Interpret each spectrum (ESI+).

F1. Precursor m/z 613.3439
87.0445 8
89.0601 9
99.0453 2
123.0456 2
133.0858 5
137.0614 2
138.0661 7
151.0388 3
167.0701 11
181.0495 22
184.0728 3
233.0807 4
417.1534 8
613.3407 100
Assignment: Small ions: 138.0661 C6H8N3O+, 89.0601 C4H9O2+, 87.0445 C4H7O2+. No confident formula. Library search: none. RT 2.6 min.

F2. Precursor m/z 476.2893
87.0445 12 C4H7O2+
89.0601 51 C4H9O2+
95.0163 9 C2H7O2S+
103.0757 100 C5H11O2+
104.0789 6
121.0317 5 C4H9O2S+
133.0859 31
135.0471 8 C5H11O2S+
147.0470 31 C6H11O2S+
147.1014 34 C7H15O3+
177.1119 9 C8H17O4+
179.0725 7
191.0730 16
235.0988 10
Assignment: Ion formula probably C20H46NO9S+. (p = 0.69). RT 2.7 min.

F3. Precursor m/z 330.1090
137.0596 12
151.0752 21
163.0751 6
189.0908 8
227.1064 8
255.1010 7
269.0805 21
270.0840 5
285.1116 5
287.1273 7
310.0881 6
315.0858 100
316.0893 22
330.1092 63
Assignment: Likely metal adduct ion. (p = 0.56). RT 2.7 min.

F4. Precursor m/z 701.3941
87.0446 3 C4H7O2+
89.0602 5 C4H9O2+
133.0876 3
137.0597 4 C8H9O2+
151.0773 2
163.0775 2
167.0722 2
177.0934 2
181.0493 13 C9H9O4+
184.0758 1
199.0620 1
219.1049 2
331.1583 1
701.3922 100 precursor
Assignment: [M+Na]+ of C30H62O16, probably HO-PEG15-OH, OCCOCCOCCOCCOCCOCCOCCOCCOCCOCCOCCOCCOCCOCCOCCO. Another ion of the same compound would help confirm this. (p = 0.82). RT 2.7 min.

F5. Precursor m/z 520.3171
87.0445 12 C4H7O2+
89.0602 38 C4H9O2+
95.0163 10 C2H7O2S+
103.0757 100 C5H11O2+
104.0791 6
121.0318 5 C4H9O2S+
133.0860 26
145.0858 11 C7H13O3+
147.0471 36 C6H11O2S+
147.1015 31 C7H15O3+
177.1121 6 C8H17O4+
181.0499 7 C9H9O4+
191.0733 18 C8H15O3S+
235.0993 11
Assignment: Ion formula probably C22H50NO10S+. (p = 0.85). RT 2.7 min.

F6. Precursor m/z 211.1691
81.0704 14 C6H9+
95.0859 32 C7H11+
107.0858 21 C8H11+
109.1014 100 C8H13+
119.0856 27
121.1012 13 C9H13+ loss of C4H10O2
123.0805 15 C8H11O+ loss of C5H12O
133.1011 22
135.1167 88 C10H15+ loss of C3H8O2
137.0959 20 C9H13O+ loss of C4H10O
151.1479 16 C11H19+ loss of C2H4O2
167.0701 32
175.1479 31 C13H19+ loss of 2 H2O
193.1584 26 C13H21O+ loss of H2O
Assignment: C13H23O2+; most likely C13H22O2 as [M+H]+. No structure assigned. (p = 0.83). RT 2.7 min.

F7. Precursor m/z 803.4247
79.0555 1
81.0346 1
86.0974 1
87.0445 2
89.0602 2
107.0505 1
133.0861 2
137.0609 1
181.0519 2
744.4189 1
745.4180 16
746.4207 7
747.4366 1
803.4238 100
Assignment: Small ions: 89.0602 C4H9O2+, 87.0445 C4H7O2+. No confident formula. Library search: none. RT 2.8 min.

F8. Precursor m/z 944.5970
87.0445 26 C4H7O2+
89.0602 100 C4H9O2+
90.0634 4
131.0702 7 C6H11O3+
133.0859 61
134.0893 4
175.0965 4 C8H15O4+
177.1119 19 C8H17O4+
944.6038 6 precursor
Assignment: Ion formula probably C42H90NO21+. (p = 0.61). RT 2.9 min.

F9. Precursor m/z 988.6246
87.0446 31 C4H7O2+
89.0602 100 C4H9O2+
90.0634 5
117.0912 4
131.0702 8 C6H11O3+
133.0860 67
134.0890 5
175.0967 5 C8H15O4+
177.1120 17 C8H17O4+
181.0492 3
988.6284 7 precursor
Assignment: Ion formula probably C44H94NO22+. (p = 0.52). RT 2.9 min.
Ranked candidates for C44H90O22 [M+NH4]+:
- OCCOCCOCCOCCOCCOCCOCCOCCOCCOCCOCCCCOCCOCCOCCOCCOCCOCCOCCOCCOCCOCCO, p=0.08
- CCOCCOCCOCCOCCOCCOCCOCCOCCOCCOCCOCCOCCOCCOCCOCCOCCOCCOCCOCCOCCOCCO (in silico), p=0.08
- not listed, p=0.84

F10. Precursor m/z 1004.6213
87.0446 29 C4H7O2+
89.0602 100 C4H9O2+
90.0634 4
117.0912 4
131.0703 7 C6H11O3+
133.0859 61
134.0892 4
175.0965 5 C8H15O4+
177.1120 17 C8H17O4+
Assignment: [M+NH4]+ of C44H90O23, probably OCCOCCOCCOCCOCCOCCOCCOCCOCCOCCOCCOCCOCCOCCOCCOCCOCCOCCOCCOCCOCCOCCO. Likely class: Organooxygen compounds. (p = 0.75). RT 3.0 min.
Ranked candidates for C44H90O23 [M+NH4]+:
- OCCOCCOCCOCCOCCOCCOCCOCCOCCOCCOCCOCCOCCOCCOCCOCCOCCOCCOCCOCCOCCOCCO, p=0.75
- not listed, p=0.25

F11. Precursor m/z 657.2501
87.0446 3
89.0602 7 C4H9O2+
133.0859 5
140.0468 3
155.0701 5 C8H11O3+
181.0494 100 C9H9O4+
182.0528 10
199.0600 6 C9H11O5+
325.0915 4 C15H17O8+
343.1018 4 C15H19O9+
Assignment: Ion formula probably C34H41O13+. (p = 0.83). RT 3.0 min.

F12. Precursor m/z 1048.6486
87.0445 29 C4H7O2+
89.0602 100 C4H9O2+
90.0634 4
107.0705 3
117.0912 4
131.0703 7 C6H11O3+
133.0859 57
134.0892 4
175.0964 4 C8H15O4+
177.1119 15 C8H17O4+
Assignment: Tentatively OCCOCCOCCOCCOCCOCCOCCOCCOCCOCCOCCOCCOCCOCCOCCOCCOCCOCCOCCOCCOCCOCCOCCO (C46H94O24, [M+NH4]+). (p = 0.67). RT 3.0 min.
Ranked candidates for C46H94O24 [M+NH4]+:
- OCCOCCOCCOCCOCCOCCOCCOCCOCCOCCOCCOCCOCCOCCOCCOCCOCCOCCOCCOCCOCCOCCOCCO, p=0.67
- not listed, p=0.33

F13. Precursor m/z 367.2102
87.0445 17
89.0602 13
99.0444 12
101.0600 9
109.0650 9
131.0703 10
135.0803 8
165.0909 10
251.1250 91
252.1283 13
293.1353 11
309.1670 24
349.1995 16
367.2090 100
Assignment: Reads as magnesium adduct ion (MgC16H36O5Cl+). (p = 0.67). RT 3.0 min.

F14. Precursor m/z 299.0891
81.0704 7 C6H9+
93.0703 8 C7H9+
95.0860 7 C7H11+
99.0444 10 C5H7O2+
107.0494 17 C7H7O+
121.0650 6 C8H9O+
133.1011 9
161.0960 6 C11H13O+
223.1360 8
254.2110 35
255.2141 7
265.1430 12
282.1809 9
299.0891 100 precursor
Assignment: C15H16NaO5+; most likely C15H16O5 as [M+Na]+. No structure assigned. (p = 0.77). RT 3.0 min.

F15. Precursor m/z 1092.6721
87.0445 30 C4H7O2+
89.0602 100 C4H9O2+
90.0634 4
113.0599 3
117.0912 4
131.0703 7 C6H11O3+
133.0859 59
134.0892 4
175.0963 4
177.1120 16 C8H17O4+
Assignment: [M+NH4]+ of C48H98O25, probably OCCOCCOCCOCCOCCOCCOCCOCCOCCOCCOCCOCCOCCOCCOCCOCCOCCOCCOCCOCCOCCOCCOCCOCCO. (p = 0.71). RT 3.0 min.
Ranked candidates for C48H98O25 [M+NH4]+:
- OCCOCCOCCOCCOCCOCCOCCOCCOCCOCCOCCOCCOCCOCCOCCOCCOCCOCCOCCOCCOCCOCCOCCOCCO, p=0.71
- not listed, p=0.29

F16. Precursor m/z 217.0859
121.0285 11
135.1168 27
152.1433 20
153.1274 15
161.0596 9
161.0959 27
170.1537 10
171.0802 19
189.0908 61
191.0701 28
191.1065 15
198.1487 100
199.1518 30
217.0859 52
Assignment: Ion formula C13H13O3+; adduct and structure open. Some main peaks are unassigned, so the spectrum may be mixed. RT 3.0 min.

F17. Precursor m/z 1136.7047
87.0445 35 C4H7O2+
89.0602 100 C4H9O2+
90.0634 4
113.0599 3
117.0911 4
131.0701 8 C6H11O3+
133.0859 63
134.0892 3
175.0963 5 C8H15O4+
177.1119 15 C8H17O4+
Assignment: Tentatively OCCOCCOCCOCCOCCOCCOCCOCCOCCOCCOCCOCCOCCOCCOCCOCCOCCOCCOCCOCCOCCOCCOCCOCCOCCO (C50H102O26, [M+NH4]+). (p = 0.67). RT 3.1 min.
Ranked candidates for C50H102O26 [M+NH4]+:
- OCCOCCOCCOCCOCCOCCOCCOCCOCCOCCOCCOCCOCCOCCOCCOCCOCCOCCOCCOCCOCCOCCOCCOCCOCCO, p=0.67
- not listed, p=0.33

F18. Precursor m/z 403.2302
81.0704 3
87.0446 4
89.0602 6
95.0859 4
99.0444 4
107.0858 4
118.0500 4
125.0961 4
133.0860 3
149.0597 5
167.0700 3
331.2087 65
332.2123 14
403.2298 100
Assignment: Ranked ion formulas (unconfirmed): C24H35O3S+, score 0.80. If C24H35O3S+: main product ions: 331.2087 C21H31OS+, 167.0700 C9H11O3+, 149.0597 C9H9O2+, 125.0961 C8H13O+, 107.0858 C8H11+, 99.0444 C5H7O2+, 95.0859 C7H11+, 87.0446 C4H7O2+, 81.0704 C6H9+. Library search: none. RT 3.4 min.

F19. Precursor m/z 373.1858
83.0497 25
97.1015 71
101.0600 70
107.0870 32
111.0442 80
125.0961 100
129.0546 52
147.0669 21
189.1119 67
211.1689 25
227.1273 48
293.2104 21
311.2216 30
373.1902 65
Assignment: Mass differences fit C6H10O4 to 227.1273. Ranked ion formulas (unconfirmed): C18H29O8+, score 0.79. If C18H29O8+: main product ions: 227.1273 C12H19O4+, 211.1689 C13H23O2+, 189.1119 C9H17O4+, 129.0546 C6H9O3+, 125.0961 C8H13O+, 111.0442 C6H7O2+, 101.0600 C5H9O2+, 97.1015 C7H13+, 83.0497 C5H7O+. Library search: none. RT 3.4 min.

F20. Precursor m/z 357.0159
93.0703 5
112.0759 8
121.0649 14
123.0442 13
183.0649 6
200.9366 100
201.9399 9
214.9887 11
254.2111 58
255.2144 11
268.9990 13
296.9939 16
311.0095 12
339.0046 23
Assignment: Small ions: 123.0442 C7H7O2+, 121.0649 C8H9O+, 112.0759 C6H10NO+, 93.0703 C7H9+. No confident formula. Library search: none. RT 3.5 min.

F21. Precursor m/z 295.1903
81.0704 24 C6H9+
93.0703 24 C7H9+
95.0859 32 C7H11+
99.0444 23 C5H7O2+
99.0808 29 C6H11O+
107.0858 27 C8H11+
121.1028 25
123.0806 25 C8H11O+
125.0598 32 C7H9O2+
127.1117 27 C8H15O+
209.1170 100 C12H17O3+ loss of C5H10O
237.0906 30
279.1369 26
295.1938 23 precursor
Assignment: C17H27O4+; most likely C17H26O4 as [M+H]+. No structure assigned. (p = 0.87). RT 3.5 min.

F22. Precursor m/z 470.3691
87.0445 14 C4H7O2+
89.0601 43 C4H9O2+
107.0494 12 C7H7O+
117.0911 75 C6H13O2+
133.0647 14 C9H9O+
133.0858 24
137.0596 18 C8H9O2+
161.0595 12 C10H9O2+
162.0673 15 C10H10O2+•
175.1327 34 C9H19O3+
233.1743 13 C12H25O4+
309.1479 100
310.1512 20
425.3103 14 C21H45O8+ loss of C2H7N
Assignment: C23H52NO8+; most likely C23H48O8 as [M+NH4]+. No structure assigned. This scan alone may not settle the call. (p = 0.73). RT 3.6 min.
Ranked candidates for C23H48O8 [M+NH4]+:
- CCOCC(C)OCC(C)OCC(C)OCC(C)OCC(C)OCC(C)OCC(C)O, p=0.27
- CCOC(C)COC(C)COC(C)COC(C)COC(C)COC(C)COC(C)CO, p=0.07
- not listed, p=0.66

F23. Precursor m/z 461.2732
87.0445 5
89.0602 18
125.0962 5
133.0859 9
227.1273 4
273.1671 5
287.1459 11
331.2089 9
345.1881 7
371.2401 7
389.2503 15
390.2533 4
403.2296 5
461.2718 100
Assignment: Small ions: 125.0962 C8H13O+, 89.0602 C4H9O2+, 87.0445 C4H7O2+. No confident formula. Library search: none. RT 3.6 min.

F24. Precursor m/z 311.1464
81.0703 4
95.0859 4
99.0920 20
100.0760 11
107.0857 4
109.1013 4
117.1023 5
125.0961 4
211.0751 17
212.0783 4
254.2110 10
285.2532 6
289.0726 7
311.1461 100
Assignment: Ion formula C14H24NaO6+; adduct and structure open. Another ion of the same compound would help confirm this. RT 3.6 min.

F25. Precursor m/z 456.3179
87.0445 8 C4H7O2+
89.0602 16 C4H9O2+
101.0601 8 C5H9O2+
103.0756 13 C5H11O2+
115.0755 6 C6H11O2+
117.0911 24 C6H13O2+
125.0961 4 C8H13O+
131.0703 100 C6H11O3+
132.0736 8
133.0858 10
175.1327 9 C9H19O3+
189.1121 7 C9H17O4+
439.2968 4
447.3470 6
Assignment: C21H46NO9+; most likely C21H42O9 as [M+NH4]+. No structure assigned. This scan alone may not settle the call. (p = 0.77). RT 3.6 min.

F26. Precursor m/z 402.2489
89.0602 10 C4H9O2+
121.0649 7 C8H9O+
123.0442 10 C7H7O2+
167.0700 11 C9H11O3+
196.1331 43 C11H18NO2+
214.1435 100 C11H20NO3+
215.1300 7
215.1501 15
228.1592 17 C12H22NO3+
242.1749 7 C13H24NO3+
246.9247 54
342.9819 10
384.2371 8 C20H34NO6+ loss of H2O
384.9927 10
Assignment: C20H36NO7+; most likely C20H35NO7 as [M+H]+. No structure assigned. (p = 0.85). RT 3.7 min.
Ranked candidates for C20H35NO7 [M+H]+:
- O=C(O)CCCCCCCC(=O)NCCOC(=O)CCCCCCCC(=O)O (in silico), p=0.14
- not listed, p=0.86

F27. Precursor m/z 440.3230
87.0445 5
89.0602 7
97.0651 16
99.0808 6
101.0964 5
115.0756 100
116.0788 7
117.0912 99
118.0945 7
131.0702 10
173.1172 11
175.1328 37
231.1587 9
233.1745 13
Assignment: Small ions: 117.0912 C6H13O2+, 115.0756 C6H11O2+, 101.0964 C6H13O+, 99.0808 C6H11O+, 97.0651 C6H9O+, 89.0602 C4H9O2+, 87.0445 C4H7O2+. No confident formula. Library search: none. RT 3.7 min.

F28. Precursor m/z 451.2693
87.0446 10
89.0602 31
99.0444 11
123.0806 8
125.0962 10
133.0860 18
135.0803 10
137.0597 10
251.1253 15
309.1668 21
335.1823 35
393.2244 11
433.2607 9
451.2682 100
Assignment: Mass differences fit H2O to 433.2607. Small ions: 125.0962 C8H13O+, 123.0806 C8H11O+, 99.0444 C5H7O2+, 89.0602 C4H9O2+, 87.0446 C4H7O2+. No confident formula. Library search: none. RT 3.7 min.

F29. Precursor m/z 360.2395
91.0546 10 C7H7+
95.0859 8 C7H11+
101.0600 10 C5H9O2+
111.0443 12 C6H7O2+
129.0546 10 C6H9O3+
144.1019 9 C7H14NO2+
154.0861 94 C8H12NO2+
155.0897 9
167.0702 12 C9H11O3+
172.0966 100 C8H14NO3+
173.1002 11
215.1274 21 C11H19O4+
342.2271 57 C18H32NO5+ loss of H2O
343.2301 18
Assignment: C18H34NO6+; most likely C18H33NO6 as [M+H]+. No structure assigned. (p = 0.75). RT 3.7 min.

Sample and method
Source given for the study: environmental samples
Acquired on: Q Exactive
Run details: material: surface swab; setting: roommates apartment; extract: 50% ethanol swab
Dataset: MS Human Habitat Group 4
